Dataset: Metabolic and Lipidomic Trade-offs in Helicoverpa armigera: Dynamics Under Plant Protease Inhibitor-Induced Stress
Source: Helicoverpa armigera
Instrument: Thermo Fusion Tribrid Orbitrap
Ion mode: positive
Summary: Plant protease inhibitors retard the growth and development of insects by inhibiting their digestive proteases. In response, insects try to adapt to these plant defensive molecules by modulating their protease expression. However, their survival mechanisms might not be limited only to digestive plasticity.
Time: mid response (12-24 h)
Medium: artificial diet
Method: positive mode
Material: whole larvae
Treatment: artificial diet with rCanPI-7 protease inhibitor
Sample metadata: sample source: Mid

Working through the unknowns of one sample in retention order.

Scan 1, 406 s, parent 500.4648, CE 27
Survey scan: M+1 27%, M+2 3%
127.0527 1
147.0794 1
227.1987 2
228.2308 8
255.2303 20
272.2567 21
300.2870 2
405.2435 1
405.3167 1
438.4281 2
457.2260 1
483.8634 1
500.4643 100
Best ion formula, uncertain: C30H62NO4+. (p = 0.53).
Peak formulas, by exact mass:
500.4643 = C30H62NO4+ precursor
438.4281 = C28H56NO2+
300.2870 = C18H38NO2+
272.2567 = C16H34NO2+
255.2303 = C16H31O2+
228.2308 = C14H30NO+
227.1987 = C14H27O2+
147.0794 = C10H11O+

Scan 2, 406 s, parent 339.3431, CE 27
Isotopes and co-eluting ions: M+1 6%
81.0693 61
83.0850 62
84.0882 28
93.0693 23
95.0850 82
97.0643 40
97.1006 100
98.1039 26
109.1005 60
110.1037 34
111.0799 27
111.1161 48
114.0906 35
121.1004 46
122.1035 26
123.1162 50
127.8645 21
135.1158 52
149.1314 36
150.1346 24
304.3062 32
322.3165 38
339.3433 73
A weak lead: FA 22:1 amide, C22H43NO, [M+H]+. What was isolated is the M+1 isotope of that ion. (p = 0.88)

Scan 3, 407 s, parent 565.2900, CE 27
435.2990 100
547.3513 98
Best ion formula, uncertain: C32H46KO6+. This ion alone may not settle the call. (p = 0.72) The spectrum may be mixed.
Peak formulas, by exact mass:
435.2990 = C28H44KO+

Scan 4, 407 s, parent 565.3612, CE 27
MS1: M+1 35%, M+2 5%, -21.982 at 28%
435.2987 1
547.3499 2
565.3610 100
Likely formula C29H54N2O5S ([M+Na]+, ion C29H54N2NaO5S+). This ion alone may not settle the call. (p = 0.89).
Peak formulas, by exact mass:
565.3610 = C29H54N2NaO5S+ precursor
547.3499 = C29H52N2NaO4S+

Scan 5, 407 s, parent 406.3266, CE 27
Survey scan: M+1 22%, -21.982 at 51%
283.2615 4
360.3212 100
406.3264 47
Best ion formula, uncertain: C23H45NNaO3+. A better scan would help confirm this. (p = 0.70).
Possible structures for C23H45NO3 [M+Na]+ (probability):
Serinolamide A, CCCCCCCCCCCCCC=CCCC(=O)N(C)C(CO)COC: 17%
other: 83%
Peak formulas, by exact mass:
406.3264 = C23H45NNaO3+ precursor
360.3212 = C22H43NNaO+

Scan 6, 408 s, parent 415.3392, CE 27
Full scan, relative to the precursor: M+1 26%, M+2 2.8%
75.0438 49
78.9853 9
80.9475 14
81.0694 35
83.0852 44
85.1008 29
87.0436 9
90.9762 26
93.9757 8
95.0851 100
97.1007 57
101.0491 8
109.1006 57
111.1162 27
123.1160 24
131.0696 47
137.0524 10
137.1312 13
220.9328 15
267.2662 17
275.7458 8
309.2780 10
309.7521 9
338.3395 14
Likely formula C24H46O5 ([M+H]+, ion C24H47O5+). (p = 0.81).
Peak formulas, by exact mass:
309.2780 = C20H37O2+
267.2662 = C18H35O+
137.1312 = C10H17+
131.0696 = C6H11O3+
123.1160 = C9H15+
111.1162 = C8H15+
109.1006 = C8H13+
97.1007 = C7H13+
95.0851 = C7H11+
87.0436 = C4H7O2+
85.1008 = C6H13+
83.0852 = C6H11+
81.0694 = C6H9+
75.0438 = C3H7O2+

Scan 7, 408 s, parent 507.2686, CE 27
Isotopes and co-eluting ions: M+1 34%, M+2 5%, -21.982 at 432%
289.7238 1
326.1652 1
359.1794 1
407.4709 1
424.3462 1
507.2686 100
Ion formula C29H40NaO6+; adduct and structure open. This ion alone may not settle the call.

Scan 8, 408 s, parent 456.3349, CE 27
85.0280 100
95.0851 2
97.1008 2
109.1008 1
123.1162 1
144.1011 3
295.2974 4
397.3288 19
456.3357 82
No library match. Candidate ion formulas, none certain: C25H46NO6+, score 0.25. Fragments with one fitting formula: 85.0280 C4H5O2+. The spectrum may be mixed.

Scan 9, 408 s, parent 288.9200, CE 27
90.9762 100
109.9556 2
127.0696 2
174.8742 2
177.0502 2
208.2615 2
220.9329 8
Likely inorganic or metal-containing ion. (p = 0.65)

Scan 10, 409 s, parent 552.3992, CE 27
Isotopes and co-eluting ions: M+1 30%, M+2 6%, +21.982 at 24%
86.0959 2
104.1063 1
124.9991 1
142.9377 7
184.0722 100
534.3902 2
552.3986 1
Likely the lipid LPC 20:0 or its isomer PC O-20:0 (C28H58NO7P, [M+H]+). (p = 0.83).
Peak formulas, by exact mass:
552.3986 = C28H59NO7P+ precursor
184.0722 = C5H15NO4P+

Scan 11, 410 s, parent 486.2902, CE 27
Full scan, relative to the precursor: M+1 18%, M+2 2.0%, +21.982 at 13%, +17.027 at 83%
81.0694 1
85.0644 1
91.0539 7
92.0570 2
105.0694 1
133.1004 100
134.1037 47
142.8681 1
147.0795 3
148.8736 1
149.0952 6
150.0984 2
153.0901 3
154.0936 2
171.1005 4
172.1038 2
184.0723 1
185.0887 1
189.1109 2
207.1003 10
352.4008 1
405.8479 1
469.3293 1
Tentatively CCCc1ccc(C2OC(C(O)CO)C3OC(c4ccc(CCC)cc4)OC(CCC)C3O2)cc1 (C29H40O6, [M+H]+). What was isolated is the M+1 isotope of that ion. (p = 0.65)

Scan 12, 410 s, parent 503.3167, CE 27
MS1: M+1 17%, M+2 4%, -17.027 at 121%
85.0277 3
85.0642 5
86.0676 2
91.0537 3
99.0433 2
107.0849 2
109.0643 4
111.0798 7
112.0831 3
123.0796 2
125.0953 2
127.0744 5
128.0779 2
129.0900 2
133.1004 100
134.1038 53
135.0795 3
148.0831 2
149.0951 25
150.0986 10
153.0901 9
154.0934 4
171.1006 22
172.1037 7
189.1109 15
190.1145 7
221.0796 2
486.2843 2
Likely CCCc1ccc(C2OC(C(O)CO)C3OC(c4ccc(CCC)cc4)OC(CCC)C3O2)cc1 (C29H40O6, [M+NH4]+). What was isolated is the M+1 isotope of that ion. (p = 0.75)

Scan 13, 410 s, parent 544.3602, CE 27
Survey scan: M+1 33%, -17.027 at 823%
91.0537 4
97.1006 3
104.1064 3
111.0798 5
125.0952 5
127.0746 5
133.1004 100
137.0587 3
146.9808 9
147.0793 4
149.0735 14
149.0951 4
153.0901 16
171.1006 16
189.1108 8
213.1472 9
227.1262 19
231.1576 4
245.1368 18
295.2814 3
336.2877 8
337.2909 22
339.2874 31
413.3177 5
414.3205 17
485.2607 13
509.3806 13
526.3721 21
Best ion formula, uncertain: C32H50NO6+. This ion alone may not settle the call. (p = 0.77).
Peak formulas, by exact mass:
414.3205 = C23H44NO5+
413.3177 = C31H41+
339.2874 = C21H39O3+
336.2877 = C21H38NO2+
245.1368 = C12H21O5+
231.1576 = C12H23O4+
227.1262 = C12H19O4+
213.1472 = C12H21O3+
189.1108 = C9H17O4+
171.1006 = C9H15O3+
153.0901 = C9H13O2+
149.0951 = C10H13O+
147.0793 = C10H11O+
133.1004 = C10H13+
127.0746 = C7H11O2+
125.0952 = C8H13O+
111.0798 = C7H11O+
91.0537 = C7H7+

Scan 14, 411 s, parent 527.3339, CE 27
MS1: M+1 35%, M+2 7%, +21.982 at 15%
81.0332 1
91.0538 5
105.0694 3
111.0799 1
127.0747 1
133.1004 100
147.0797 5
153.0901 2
Best ion formula, uncertain: C32H47O6+. (p = 0.80).
Peak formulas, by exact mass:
147.0797 = C10H11O+
133.1004 = C10H13+
91.0538 = C7H7+

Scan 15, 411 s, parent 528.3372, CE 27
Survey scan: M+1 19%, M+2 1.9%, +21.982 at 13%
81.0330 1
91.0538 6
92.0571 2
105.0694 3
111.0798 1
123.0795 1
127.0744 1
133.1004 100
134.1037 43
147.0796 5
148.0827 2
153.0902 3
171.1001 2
Best ion formula, uncertain: C32H47O6+. What was isolated is the M+1 isotope of that ion. (p = 0.79)

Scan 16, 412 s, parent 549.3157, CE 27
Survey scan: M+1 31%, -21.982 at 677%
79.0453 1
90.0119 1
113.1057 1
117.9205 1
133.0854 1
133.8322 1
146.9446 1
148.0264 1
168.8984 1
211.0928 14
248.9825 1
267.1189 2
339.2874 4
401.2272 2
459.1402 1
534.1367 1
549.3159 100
Likely formula C32H46O6 ([M+Na]+, ion C32H46NaO6+). This ion alone may not settle the call. (p = 0.72).
Peak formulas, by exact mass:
549.3159 = C32H46NaO6+ precursor
267.1189 = C12H20NaO5+
211.0928 = C9H16NaO4+

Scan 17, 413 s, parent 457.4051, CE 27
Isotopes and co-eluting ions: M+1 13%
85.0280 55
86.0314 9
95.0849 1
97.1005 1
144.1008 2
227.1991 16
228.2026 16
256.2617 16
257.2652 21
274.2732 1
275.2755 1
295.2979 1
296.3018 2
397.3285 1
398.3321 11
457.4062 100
Best ion formula, uncertain: C27H54NO4+. What was isolated is the M+1 isotope of that ion. (p = 0.73)

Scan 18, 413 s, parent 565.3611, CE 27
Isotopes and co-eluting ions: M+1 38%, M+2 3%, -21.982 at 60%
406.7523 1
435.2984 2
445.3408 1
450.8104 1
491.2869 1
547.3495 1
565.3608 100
Likely formula C29H54N2O5S ([M+Na]+, ion C29H54N2NaO5S+). This ion alone may not settle the call. (p = 0.89).
Peak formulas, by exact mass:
565.3608 = C29H54N2NaO5S+ precursor
547.3495 = C29H52N2NaO4S+
491.2869 = C25H44N2NaO4S+

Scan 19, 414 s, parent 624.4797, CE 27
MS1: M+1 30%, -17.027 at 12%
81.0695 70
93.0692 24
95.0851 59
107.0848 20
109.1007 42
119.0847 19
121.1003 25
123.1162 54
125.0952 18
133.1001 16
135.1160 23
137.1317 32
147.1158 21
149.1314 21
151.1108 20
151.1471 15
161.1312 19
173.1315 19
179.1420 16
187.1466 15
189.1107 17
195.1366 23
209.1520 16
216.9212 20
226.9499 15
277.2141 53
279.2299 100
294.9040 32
Best ion formula, uncertain: C36H66NO7+. (p = 0.69).
Possible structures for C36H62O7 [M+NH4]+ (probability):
CCCCCC1OC1CC=CCCCCCCCC(=O)OOOC(=O)CCCCCCCC=CCC1OC1CCCCC (in silico): 12%
other: 88%
Peak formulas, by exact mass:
279.2299 = C18H31O2+
277.2141 = C18H29O2+
209.1520 = C13H21O2+
195.1366 = C12H19O2+
189.1107 = C9H17O4+
187.1466 = C14H19+
179.1420 = C12H19O+
173.1315 = C13H17+
161.1312 = C12H17+
151.1471 = C11H19+
151.1108 = C10H15O+
149.1314 = C11H17+
147.1158 = C11H15+
137.1317 = C10H17+
135.1160 = C10H15+
133.1001 = C10H13+
125.0952 = C8H13O+
123.1162 = C9H15+
121.1003 = C9H13+
119.0847 = C9H11+
109.1007 = C8H13+
107.0848 = C8H11+
95.0851 = C7H11+
93.0692 = C7H9+
81.0695 = C6H9+
